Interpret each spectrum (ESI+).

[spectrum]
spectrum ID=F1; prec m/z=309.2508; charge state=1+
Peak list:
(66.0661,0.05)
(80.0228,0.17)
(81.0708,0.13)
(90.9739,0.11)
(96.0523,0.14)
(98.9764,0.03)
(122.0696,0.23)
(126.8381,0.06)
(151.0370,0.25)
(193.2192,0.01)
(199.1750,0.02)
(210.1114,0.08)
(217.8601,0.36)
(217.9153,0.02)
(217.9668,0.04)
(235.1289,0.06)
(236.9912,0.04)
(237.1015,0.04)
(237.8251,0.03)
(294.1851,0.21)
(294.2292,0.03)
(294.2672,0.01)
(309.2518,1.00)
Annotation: Best ion formula, uncertain: C16H34N2NaO2+. Another ion of the same compound would help confirm this. Retention 16.6 min.

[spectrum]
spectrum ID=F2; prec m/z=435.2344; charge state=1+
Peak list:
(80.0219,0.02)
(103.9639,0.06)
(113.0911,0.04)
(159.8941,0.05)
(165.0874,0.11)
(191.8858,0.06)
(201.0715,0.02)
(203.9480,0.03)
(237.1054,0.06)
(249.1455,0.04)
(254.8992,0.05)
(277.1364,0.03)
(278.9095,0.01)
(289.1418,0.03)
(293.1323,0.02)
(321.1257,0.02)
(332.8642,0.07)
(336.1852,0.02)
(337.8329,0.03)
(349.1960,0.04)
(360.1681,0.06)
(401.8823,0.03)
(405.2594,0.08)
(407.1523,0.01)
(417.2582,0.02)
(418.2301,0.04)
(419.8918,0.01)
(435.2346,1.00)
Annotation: Best ion formula, uncertain: C22H36NaO7+. This scan alone may not settle the call. Retention 16.2 min.

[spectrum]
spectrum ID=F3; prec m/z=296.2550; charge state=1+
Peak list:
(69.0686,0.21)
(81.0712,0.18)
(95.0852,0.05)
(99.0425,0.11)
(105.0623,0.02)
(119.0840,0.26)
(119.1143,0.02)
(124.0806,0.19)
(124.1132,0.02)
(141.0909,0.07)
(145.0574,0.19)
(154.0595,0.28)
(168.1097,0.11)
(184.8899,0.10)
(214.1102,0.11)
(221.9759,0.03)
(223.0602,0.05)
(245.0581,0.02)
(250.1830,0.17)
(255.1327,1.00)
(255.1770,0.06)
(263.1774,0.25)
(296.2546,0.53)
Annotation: The ion is C16H35NNaO2+. Another ion of the same compound would help confirm this. Much of the strong signal is not assigned to this ion. Retention 16.7 min.

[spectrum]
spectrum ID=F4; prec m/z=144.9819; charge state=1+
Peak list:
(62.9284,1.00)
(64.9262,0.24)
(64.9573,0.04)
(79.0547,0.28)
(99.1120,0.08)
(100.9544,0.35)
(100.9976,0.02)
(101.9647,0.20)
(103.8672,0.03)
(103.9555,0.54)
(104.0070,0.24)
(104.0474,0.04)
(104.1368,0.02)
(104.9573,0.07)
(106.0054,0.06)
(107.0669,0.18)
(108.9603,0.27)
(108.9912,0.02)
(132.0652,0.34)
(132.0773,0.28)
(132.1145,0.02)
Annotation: Likely inorganic or metal-containing ion. This scan alone may not settle the call. Confidence 0.78. Retention 16.5 min.

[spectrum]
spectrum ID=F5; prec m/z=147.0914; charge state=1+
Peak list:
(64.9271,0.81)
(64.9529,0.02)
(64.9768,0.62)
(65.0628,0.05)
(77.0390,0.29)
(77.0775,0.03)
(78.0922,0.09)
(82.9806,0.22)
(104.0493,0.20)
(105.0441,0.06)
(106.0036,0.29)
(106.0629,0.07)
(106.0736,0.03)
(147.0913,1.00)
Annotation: Best ion formula, uncertain: C9H11N2+. This scan alone may not settle the call. Much of the strong signal is not assigned to this ion. Retention 16.6 min.

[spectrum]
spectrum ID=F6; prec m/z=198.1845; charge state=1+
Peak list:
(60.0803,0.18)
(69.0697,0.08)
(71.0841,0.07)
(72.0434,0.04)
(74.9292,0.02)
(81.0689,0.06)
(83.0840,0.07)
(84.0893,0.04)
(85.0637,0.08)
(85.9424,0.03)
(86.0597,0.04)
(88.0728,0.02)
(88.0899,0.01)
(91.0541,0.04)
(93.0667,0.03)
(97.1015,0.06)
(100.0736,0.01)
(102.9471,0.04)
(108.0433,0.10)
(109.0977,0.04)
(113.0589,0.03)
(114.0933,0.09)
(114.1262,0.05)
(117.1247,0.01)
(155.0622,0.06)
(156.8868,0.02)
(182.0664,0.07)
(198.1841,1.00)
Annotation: C12H24NO+; most likely C12H23NO as [M+H]+. No structure assigned. Retention 16.3 min.

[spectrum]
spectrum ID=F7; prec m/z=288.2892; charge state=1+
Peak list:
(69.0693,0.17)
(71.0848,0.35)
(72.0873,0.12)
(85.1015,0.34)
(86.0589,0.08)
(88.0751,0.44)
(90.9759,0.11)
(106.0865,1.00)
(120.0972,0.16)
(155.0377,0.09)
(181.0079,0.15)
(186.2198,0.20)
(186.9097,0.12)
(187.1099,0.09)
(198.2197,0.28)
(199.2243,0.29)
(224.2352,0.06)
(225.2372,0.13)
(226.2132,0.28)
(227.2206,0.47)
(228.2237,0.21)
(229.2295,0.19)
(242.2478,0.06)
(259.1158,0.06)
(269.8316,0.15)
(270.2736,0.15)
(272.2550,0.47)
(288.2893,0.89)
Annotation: The ion is C17H38NO2+. Retention 16.6 min.

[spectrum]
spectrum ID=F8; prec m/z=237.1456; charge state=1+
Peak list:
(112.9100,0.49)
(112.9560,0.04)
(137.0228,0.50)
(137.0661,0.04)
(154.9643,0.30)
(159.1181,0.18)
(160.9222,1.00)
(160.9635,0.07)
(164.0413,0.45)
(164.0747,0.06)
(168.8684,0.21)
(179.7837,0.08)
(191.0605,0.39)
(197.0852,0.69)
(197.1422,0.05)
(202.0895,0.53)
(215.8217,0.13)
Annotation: Best ion formula, uncertain: C12H22NaO3+. Another ion of the same compound would help confirm this. Much of the strong signal is not assigned to this ion. Retention 16.4 min.

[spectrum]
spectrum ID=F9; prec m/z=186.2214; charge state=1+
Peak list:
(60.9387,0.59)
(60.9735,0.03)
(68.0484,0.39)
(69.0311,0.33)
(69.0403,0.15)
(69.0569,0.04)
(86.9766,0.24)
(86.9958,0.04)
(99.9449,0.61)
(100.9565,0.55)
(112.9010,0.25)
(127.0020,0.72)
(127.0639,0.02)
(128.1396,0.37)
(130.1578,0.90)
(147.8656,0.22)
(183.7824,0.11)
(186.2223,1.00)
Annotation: Best ion formula, uncertain: C12H28N+. Much of the strong signal is not assigned to this ion. Retention 16.5 min.

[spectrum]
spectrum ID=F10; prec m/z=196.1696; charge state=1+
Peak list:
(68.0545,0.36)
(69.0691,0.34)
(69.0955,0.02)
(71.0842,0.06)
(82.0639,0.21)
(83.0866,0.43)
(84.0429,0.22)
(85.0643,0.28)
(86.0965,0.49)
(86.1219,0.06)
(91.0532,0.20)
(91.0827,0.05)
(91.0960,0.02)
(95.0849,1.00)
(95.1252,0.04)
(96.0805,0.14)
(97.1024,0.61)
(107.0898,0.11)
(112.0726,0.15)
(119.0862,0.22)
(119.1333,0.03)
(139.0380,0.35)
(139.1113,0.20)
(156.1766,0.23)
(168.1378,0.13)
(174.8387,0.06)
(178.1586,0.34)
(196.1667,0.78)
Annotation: Mass differences fit H2O to 178.1586, C2H4 to 168.1378. By mass alone: 96.0805 C6H10N+, 95.0849 C7H11+, 86.0965 C5H12N+, 69.0691 C5H9+. Commonly read as 86.0965 (leucine or isoleucine immonium), though other structures fit. No confident formula. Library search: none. Retention 16.5 min.

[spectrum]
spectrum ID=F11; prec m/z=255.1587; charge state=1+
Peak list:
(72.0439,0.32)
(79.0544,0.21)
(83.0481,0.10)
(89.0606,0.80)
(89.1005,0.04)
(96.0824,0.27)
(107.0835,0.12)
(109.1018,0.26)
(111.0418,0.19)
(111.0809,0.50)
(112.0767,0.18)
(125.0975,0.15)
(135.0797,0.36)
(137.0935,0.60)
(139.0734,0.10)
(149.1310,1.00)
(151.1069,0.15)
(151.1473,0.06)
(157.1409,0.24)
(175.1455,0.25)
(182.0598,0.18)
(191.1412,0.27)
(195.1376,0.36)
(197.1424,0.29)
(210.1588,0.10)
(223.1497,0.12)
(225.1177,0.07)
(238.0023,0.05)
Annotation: Best ion formula, uncertain: C14H23O4+. Retention 16.5 min.

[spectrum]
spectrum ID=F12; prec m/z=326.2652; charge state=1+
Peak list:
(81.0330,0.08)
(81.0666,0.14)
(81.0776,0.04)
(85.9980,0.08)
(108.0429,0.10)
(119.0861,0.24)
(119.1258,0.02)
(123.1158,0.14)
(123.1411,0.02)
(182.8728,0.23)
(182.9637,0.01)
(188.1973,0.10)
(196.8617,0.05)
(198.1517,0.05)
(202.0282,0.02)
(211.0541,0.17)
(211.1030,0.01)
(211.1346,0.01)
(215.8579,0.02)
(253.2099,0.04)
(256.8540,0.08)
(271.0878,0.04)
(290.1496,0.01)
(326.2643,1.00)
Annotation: Best ion formula, uncertain: C17H37NNaO3+. Another ion of the same compound would help confirm this. Retention 16.3 min.

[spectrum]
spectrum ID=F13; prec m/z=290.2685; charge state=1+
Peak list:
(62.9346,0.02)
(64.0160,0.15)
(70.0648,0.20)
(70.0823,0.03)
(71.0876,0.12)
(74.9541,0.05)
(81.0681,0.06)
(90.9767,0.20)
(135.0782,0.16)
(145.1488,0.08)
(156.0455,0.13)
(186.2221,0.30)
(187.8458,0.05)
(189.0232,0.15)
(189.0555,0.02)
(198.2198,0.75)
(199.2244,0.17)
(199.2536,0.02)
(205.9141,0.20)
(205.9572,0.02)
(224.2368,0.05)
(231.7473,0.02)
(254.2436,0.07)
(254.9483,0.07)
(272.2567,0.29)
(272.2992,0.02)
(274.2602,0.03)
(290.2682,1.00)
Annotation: Best ion formula, uncertain: C16H36NO3+. Retention 16.6 min.

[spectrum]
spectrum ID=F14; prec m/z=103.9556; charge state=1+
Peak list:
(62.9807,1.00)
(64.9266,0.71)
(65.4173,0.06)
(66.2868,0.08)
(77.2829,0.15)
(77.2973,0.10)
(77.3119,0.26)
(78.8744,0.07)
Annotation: Likely inorganic or metal-containing ion. This scan alone may not settle the call. Confidence 0.78. Retention 16.6 min.

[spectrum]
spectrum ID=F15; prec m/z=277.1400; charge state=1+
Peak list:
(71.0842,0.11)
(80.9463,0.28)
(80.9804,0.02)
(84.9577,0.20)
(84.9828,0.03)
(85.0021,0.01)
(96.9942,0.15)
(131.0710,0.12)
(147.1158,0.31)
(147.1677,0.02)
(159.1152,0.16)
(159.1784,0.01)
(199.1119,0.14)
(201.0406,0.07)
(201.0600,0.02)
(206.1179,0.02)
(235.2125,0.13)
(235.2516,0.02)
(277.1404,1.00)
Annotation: Best ion formula, uncertain: C14H22NaO4+. Another ion of the same compound would help confirm this. Retention 16.5 min.

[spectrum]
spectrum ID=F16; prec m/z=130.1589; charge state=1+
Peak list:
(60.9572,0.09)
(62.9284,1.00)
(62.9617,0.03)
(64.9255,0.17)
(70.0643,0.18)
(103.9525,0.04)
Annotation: Best ion formula, uncertain: C8H20N+. This scan alone may not settle the call. Much of the strong signal is not assigned to this ion. Retention 16.3 min.

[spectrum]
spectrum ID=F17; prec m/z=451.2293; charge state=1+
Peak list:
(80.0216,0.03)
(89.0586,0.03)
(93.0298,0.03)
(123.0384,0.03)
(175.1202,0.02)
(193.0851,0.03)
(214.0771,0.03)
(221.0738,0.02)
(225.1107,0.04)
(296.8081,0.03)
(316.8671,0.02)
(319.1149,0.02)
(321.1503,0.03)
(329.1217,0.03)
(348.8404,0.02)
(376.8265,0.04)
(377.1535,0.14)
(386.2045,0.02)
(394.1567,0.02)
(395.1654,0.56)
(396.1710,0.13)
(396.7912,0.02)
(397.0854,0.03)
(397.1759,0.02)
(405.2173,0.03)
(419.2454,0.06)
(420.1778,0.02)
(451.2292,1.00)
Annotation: Best ion formula, uncertain: C22H36NaO8+. Confidence 0.57. Retention 16.5 min.
Peak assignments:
193.0851 = C11H13O3+
321.1503 = C12H26NaO8+ (C10H10 lost)
395.1654 = C18H28NaO8+ (C4H8 lost)
451.2292 = precursor

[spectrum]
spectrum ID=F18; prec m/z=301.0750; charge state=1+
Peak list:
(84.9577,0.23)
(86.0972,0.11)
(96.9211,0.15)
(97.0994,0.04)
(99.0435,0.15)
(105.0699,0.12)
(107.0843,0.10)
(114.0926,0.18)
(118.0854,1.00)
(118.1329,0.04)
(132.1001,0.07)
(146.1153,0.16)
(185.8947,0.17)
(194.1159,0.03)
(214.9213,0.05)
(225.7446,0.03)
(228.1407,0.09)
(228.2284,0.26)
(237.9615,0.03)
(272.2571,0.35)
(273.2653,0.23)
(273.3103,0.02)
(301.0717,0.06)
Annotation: By mass alone: 105.0699 C8H9+, 86.0972 C5H12N+. No confident formula. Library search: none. Retention 16.5 min.

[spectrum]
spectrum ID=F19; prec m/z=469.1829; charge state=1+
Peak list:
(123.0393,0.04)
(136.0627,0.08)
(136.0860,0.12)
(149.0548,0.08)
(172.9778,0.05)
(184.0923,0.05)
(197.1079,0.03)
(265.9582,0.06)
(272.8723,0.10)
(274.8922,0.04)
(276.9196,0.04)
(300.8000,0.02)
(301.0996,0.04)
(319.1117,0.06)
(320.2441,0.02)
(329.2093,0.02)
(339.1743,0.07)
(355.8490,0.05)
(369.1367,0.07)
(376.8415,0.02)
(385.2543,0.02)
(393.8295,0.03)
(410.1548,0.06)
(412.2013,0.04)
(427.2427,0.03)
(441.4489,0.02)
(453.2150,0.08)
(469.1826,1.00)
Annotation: Best ion formula, uncertain: C24H30NaO8+. This scan alone may not settle the call. Retention 16.6 min.

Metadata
Organism or sample type: Homo sapiens
MS platform: 6540 Q-TOF LC/MS
Time: 16 h
Treatment: anti-CD3/CD28 antibodies
Material: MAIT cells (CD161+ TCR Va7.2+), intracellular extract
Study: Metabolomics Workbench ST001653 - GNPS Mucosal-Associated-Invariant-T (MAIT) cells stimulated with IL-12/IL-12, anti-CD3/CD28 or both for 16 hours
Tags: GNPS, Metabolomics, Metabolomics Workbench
